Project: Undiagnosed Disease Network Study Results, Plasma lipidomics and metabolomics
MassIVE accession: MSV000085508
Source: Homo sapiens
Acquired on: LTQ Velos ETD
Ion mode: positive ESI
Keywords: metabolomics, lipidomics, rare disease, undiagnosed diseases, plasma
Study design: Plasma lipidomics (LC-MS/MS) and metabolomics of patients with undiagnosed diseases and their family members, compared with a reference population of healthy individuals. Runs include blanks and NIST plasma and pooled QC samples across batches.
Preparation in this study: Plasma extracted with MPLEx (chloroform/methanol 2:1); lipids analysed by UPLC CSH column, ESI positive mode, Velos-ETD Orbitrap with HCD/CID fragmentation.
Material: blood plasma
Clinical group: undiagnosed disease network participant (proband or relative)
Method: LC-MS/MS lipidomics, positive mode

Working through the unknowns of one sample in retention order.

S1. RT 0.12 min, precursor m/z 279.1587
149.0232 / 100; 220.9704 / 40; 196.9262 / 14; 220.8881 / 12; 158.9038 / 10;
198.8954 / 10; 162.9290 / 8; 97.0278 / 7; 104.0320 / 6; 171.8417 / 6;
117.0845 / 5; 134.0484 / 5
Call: C16H23O4+; most likely C16H22O4 as [M+H]+. No structure assigned. Class: Benzene and substituted derivatives. This scan alone may not settle the call. Confidence 0.84.
Ranked candidates for C16H22O4 [M+H]+: Dibutyl phthalate, CCCCOC(=O)c1ccccc1C(=O)OCCCC (30%) | Diisobutyl phthalate, CC(C)COC(=O)c1ccccc1C(=O)OCC(C)C (7%) | MEHP, CCCCC(CC)COC(=O)c1ccccc1C(=O)O (4%) | Octyl hydrogen phthalate, CCCCCCCCOC(=O)c1ccccc1C(=O)O (4%) | not listed (55%)
Annotated peaks: m/z 97.0278 C5H5O2+ (loss of C11H18O2) | m/z 149.0232 C8H5O3+ (loss of C8H18O)

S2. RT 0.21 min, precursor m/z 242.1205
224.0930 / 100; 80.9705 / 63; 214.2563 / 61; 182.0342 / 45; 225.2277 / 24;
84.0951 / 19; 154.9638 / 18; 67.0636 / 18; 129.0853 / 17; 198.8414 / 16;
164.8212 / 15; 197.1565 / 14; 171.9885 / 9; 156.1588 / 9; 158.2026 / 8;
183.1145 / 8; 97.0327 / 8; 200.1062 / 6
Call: Ion formula probably C12H20NO2S+. This scan alone may not settle the call. Much of the strong signal is not assigned to this ion.

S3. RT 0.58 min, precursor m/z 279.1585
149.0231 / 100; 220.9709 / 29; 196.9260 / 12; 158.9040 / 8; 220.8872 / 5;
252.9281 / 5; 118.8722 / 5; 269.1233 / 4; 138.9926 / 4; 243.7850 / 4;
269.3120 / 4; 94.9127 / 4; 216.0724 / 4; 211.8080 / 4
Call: C16H23O4+; most likely C16H22O4 as [M+H]+. No structure assigned. Class: Benzene and substituted derivatives. This scan alone may not settle the call. Confidence 0.72.
Ranked candidates for C16H22O4 [M+H]+: Dibutyl phthalate, CCCCOC(=O)c1ccccc1C(=O)OCCCC (25%) | Diisobutyl phthalate, CC(C)COC(=O)c1ccccc1C(=O)OCC(C)C (7%) | Octyl hydrogen phthalate, CCCCCCCCOC(=O)c1ccccc1C(=O)O (5%) | not listed (63%)
Annotated peaks: m/z 149.0231 C8H5O3+ (loss of C8H18O)

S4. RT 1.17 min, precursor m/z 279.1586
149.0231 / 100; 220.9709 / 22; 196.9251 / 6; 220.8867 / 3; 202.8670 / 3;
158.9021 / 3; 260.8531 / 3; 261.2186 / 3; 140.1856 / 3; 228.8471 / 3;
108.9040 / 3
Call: C16H23O4+; most likely C16H22O4 as [M+H]+. No structure assigned. Class: Benzene and substituted derivatives. Confidence 0.94.
Ranked candidates for C16H22O4 [M+H]+: Dibutyl phthalate, CCCCOC(=O)c1ccccc1C(=O)OCCCC (30%) | Diisobutyl phthalate, CC(C)COC(=O)c1ccccc1C(=O)OCC(C)C (11%) | MEHP, CCCCC(CC)COC(=O)c1ccccc1C(=O)O (8%) | Octyl hydrogen phthalate, CCCCCCCCOC(=O)c1ccccc1C(=O)O (5%) | not listed (46%)
Annotated peaks: m/z 149.0231 C8H5O3+ (loss of C8H18O)

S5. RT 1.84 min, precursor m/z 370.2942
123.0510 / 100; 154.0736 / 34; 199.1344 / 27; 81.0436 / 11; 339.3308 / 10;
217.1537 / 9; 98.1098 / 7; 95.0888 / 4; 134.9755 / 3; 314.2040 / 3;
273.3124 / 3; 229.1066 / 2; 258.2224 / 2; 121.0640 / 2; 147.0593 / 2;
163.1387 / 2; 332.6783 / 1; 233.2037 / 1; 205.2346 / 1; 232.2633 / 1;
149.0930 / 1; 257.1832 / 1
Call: Ion formula probably C21H40NO4+. This scan alone may not settle the call. Much of the strong signal is not assigned to this ion.

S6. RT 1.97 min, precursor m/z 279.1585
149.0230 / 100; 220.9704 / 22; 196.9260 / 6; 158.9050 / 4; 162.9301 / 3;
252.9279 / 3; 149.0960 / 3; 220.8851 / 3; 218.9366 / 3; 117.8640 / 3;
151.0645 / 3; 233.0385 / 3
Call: C16H23O4+; most likely C16H22O4 as [M+H]+. No structure assigned. Class: Benzene and substituted derivatives. Confidence 0.94.
Ranked candidates for C16H22O4 [M+H]+: Dibutyl phthalate, CCCCOC(=O)c1ccccc1C(=O)OCCCC (30%) | Diisobutyl phthalate, CC(C)COC(=O)c1ccccc1C(=O)OCC(C)C (11%) | MEHP, CCCCC(CC)COC(=O)c1ccccc1C(=O)O (8%) | Octyl hydrogen phthalate, CCCCCCCCOC(=O)c1ccccc1C(=O)O (5%) | not listed (46%)
Annotated peaks: m/z 149.0230 C8H5O3+ (loss of C8H18O)

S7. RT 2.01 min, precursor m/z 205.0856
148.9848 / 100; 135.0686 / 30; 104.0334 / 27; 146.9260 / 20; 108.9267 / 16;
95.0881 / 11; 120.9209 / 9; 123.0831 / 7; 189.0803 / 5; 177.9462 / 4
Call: Ion formula probably C12H13O3+. This scan alone may not settle the call. Much of the strong signal is not assigned to this ion.

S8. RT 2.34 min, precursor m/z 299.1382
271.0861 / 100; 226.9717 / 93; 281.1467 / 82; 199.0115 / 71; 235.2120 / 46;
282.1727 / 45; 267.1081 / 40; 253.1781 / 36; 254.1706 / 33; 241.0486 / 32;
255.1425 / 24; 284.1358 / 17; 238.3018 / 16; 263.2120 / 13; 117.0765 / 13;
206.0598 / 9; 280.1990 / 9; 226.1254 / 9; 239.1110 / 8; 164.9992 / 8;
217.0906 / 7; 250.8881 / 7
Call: Ion formula probably C17H19N2O3+. This scan alone may not settle the call. Much of the strong signal is not assigned to this ion.

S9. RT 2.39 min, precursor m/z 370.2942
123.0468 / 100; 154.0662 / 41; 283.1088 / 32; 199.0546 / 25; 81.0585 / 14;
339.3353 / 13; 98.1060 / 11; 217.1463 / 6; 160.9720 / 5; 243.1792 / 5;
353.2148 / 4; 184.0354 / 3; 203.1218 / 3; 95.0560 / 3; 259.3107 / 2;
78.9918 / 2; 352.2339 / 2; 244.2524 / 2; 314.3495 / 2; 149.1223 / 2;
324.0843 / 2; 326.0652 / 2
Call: Ion formula probably C21H40NO4+.

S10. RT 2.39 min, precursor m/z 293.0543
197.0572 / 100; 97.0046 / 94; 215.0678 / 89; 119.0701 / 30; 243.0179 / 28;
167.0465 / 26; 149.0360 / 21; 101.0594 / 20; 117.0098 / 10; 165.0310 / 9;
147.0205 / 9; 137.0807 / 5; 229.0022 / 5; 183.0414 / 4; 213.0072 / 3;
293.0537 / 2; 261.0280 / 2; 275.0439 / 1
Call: Likely inorganic or metal-containing ion. This scan alone may not settle the call. Confidence 0.78.

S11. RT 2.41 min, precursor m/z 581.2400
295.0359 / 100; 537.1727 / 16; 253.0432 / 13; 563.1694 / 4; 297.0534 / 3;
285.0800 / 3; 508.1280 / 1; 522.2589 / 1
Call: Ion formula probably C33H33N4O6+. Class: Tetrapyrroles and derivatives. This scan alone may not settle the call. Confidence 0.73.

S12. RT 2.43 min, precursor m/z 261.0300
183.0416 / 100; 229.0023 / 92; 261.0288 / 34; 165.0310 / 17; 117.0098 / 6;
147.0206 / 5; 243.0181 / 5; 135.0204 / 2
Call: Likely metal adduct ion. Confidence 0.72.

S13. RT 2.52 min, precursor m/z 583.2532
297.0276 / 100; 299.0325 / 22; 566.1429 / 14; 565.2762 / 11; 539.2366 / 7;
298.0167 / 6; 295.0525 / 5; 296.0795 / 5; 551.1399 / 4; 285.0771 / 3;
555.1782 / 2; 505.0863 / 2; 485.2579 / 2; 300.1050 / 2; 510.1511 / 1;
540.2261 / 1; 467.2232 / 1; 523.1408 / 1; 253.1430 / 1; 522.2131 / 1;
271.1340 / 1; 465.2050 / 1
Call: Ion formula probably C33H35N4O6+. This scan alone may not settle the call. Confidence 0.69.

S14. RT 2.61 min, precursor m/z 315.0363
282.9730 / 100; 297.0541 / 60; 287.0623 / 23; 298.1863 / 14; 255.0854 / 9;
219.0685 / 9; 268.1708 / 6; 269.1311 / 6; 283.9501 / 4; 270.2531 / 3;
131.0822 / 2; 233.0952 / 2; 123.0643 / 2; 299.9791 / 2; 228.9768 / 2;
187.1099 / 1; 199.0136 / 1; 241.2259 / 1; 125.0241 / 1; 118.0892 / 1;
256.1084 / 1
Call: Likely inorganic or metal-containing ion. This scan alone may not settle the call. Confidence 0.78.

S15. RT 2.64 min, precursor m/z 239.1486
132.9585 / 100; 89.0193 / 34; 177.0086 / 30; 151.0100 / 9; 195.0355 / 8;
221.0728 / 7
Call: The ion is C10H23O6+. This scan alone may not settle the call. Much of the strong signal is not assigned to this ion.

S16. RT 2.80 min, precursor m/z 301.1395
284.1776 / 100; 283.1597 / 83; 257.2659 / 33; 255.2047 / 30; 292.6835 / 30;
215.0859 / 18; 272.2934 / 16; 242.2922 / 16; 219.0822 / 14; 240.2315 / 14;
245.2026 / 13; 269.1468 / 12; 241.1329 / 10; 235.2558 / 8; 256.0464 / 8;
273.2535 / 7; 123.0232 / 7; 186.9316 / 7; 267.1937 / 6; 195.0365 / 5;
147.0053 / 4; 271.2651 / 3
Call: Ion formula probably C16H22NaO4+. This scan alone may not settle the call. Much of the strong signal is not assigned to this ion.

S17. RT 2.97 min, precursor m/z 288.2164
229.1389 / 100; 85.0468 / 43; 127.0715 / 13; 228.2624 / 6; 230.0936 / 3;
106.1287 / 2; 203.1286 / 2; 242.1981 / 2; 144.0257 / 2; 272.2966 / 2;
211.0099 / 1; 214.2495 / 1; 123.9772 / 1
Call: Ion formula probably C15H30NO4+. This scan alone may not settle the call. Much of the strong signal is not assigned to this ion.

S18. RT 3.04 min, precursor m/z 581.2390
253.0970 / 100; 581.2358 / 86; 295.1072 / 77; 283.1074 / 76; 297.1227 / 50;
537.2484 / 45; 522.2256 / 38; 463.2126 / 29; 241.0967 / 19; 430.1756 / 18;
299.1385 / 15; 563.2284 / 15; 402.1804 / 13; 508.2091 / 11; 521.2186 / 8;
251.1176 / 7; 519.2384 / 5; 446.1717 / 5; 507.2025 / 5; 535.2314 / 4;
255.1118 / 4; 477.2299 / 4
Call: C33H33N4O6+; most likely C33H32N4O6 as [M+H]+. No structure assigned. Class: Tetrapyrroles and derivatives. Confidence 0.74.
Ranked candidates for C33H32N4O6 [M+H]+: C#CC1=C(C)C(=O)NC1=Cc1[nH]c(C=C2N=C(C=C3NC(=O)C(C=C)=C3C)C(C)=C2CCC(=O)O)c(CCC(=O)O)c1C (in silico) (7%) | C=CC1=C(C)C(=Cc2[nH]c(C=C3NC(=O)C(C=CC(=O)O)=C3C)c(C)c2C=C)N=C1C=C1NC(=O)C(CCC(=O)O)=C1C (in silico) (3%) | not listed (90%)
Annotated peaks: m/z 241.0967 C14H13N2O2+ | m/z 251.1176 C16H15N2O+ | m/z 253.0970 C15H13N2O2+ | m/z 283.1074 C16H15N2O3+ | m/z 295.1072 C17H15N2O3+ | m/z 297.1227 C17H17N2O3+ | m/z 299.1385 C17H19N2O3+ | m/z 402.1804 C24H24N3O3+ (loss of C9H9NO3) | m/z 430.1756 C25H24N3O4+ (loss of C8H9NO2) | m/z 507.2025 C30H27N4O4+ (loss of C3H6O2) | m/z 519.2384 C32H31N4O3+ (loss of CH2O3) | m/z 535.2314 C32H31N4O4+ (loss of CH2O2) | m/z 537.2484 C32H33N4O4+ (loss of CO2) | m/z 563.2284 C33H31N4O5+ (loss of H2O) | m/z 581.2358 precursor

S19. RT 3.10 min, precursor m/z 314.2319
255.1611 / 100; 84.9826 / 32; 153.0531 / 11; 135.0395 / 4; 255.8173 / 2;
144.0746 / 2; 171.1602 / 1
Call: Ion formula probably C17H32NO4+. This scan alone may not settle the call.

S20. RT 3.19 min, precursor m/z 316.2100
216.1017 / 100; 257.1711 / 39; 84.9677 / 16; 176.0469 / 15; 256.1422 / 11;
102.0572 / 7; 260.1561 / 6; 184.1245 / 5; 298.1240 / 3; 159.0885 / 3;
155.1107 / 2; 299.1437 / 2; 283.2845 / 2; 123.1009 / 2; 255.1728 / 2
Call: Ion formula probably C16H30NO5+. This scan alone may not settle the call. Much of the strong signal is not assigned to this ion.

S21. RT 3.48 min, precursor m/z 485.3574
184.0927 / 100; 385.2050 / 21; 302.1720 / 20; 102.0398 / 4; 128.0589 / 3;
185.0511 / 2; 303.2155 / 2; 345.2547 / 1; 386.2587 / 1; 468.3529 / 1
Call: Ion formula probably C26H49N2O6+. This scan alone may not settle the call. Much of the strong signal is not assigned to this ion.

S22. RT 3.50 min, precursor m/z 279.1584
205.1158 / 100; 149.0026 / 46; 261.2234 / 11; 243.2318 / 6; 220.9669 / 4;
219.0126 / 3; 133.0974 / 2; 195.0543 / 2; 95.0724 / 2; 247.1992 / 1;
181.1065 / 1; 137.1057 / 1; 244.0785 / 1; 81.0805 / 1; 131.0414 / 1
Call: Ion formula probably C16H23O4+. This scan alone may not settle the call. Much of the strong signal is not assigned to this ion.
